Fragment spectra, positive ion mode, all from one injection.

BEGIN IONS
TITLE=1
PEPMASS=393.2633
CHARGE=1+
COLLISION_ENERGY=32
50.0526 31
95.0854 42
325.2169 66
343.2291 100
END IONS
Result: Ion formula probably C23H37O5+. tR 11.7 min.

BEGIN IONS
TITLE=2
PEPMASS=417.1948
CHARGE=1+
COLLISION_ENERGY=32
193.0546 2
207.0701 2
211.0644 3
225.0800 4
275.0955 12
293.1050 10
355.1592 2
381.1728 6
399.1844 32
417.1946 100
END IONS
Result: Mass differences fit H2O to 399.1844, 2 H2O to 381.1728. tR 11.7 min.

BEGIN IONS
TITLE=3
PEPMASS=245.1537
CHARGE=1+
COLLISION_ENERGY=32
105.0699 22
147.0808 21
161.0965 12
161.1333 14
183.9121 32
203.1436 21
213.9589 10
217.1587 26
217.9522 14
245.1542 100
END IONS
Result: The ion is C16H21O2+. (p = 0.99) The spectrum may be mixed. tR 11.7 min.
Peak assignments: 245.1542 C16H21O2+ precursor; 217.1587 C15H21O+ loss of CO; 203.1436 C14H19O+ loss of C2H2O; 161.1333 C12H17+ loss of C4H4O2; 161.0965 C11H13O+ loss of C5H8O; 147.0808 C10H11O+ loss of C6H10O; 105.0699 C8H9+

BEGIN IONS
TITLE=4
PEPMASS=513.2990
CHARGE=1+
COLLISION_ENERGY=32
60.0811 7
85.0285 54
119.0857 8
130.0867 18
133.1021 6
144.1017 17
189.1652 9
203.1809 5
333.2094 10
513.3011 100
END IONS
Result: By mass alone: 144.1017 C7H14NO2+, 130.0867 C6H12NO2+, 119.0857 C9H11+, 85.0285 C4H5O2+, 60.0811 C3H10N+. tR 11.6 min.

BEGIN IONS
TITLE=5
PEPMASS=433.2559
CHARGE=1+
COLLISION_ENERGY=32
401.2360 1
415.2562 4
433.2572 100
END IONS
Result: Ion formula probably C23H38NaO6+. A better scan would help confirm this. tR 11.6 min.

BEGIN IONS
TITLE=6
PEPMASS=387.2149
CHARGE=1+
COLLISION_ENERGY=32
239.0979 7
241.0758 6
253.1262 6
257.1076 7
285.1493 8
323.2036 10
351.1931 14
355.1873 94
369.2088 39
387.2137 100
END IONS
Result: The ion is C21H32NaO5+. A better scan would help confirm this. (p = 0.90). tR 11.6 min.
Peak assignments: 387.2137 C21H32NaO5+ precursor; 355.1873 C20H28NaO4+ loss of CH4O; 285.1493 C18H21O3+

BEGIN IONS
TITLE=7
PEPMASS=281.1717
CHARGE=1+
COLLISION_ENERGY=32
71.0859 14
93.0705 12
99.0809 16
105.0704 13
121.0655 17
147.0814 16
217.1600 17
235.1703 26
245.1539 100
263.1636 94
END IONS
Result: Ion formula probably C20H23O+. What was isolated is the M+2 isotope of that ion. tR 11.7 min.

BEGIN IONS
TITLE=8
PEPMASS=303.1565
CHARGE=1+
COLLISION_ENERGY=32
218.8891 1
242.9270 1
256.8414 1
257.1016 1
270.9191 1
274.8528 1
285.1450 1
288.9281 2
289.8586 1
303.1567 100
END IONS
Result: Ion formula probably C16H24NaO4+. A better scan would help confirm this. tR 11.7 min.

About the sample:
Sample origin: Homo sapiens
Instrument: Thermo Q Exactive HF-X Orbitrap
Run details: material: seminal plasma; birth outcome: Not-live birth; clinical group: normal semen quality; chromatography: Reversed phase; Acquity UPLC HSS T3 C18 (100 x 2.1mm, 1.8um); seminal quality: NSQ
Study: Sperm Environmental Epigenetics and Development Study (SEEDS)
